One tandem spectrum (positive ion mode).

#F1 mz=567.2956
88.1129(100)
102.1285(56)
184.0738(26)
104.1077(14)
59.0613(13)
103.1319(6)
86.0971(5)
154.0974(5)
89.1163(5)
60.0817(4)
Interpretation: By mass alone: 104.1077 C5H14NO+, 102.1285 C6H16N+, 88.1129 C5H14N+. Elutes at 2.1 min.

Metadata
Sample origin: Homo sapiens
Mass spectrometer: Q-Exactive
Preparation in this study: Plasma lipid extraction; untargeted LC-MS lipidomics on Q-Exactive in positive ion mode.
Material: plasma
Clinical group: normal control
Method: positive mode LC-MS, Q-Exactive
Study: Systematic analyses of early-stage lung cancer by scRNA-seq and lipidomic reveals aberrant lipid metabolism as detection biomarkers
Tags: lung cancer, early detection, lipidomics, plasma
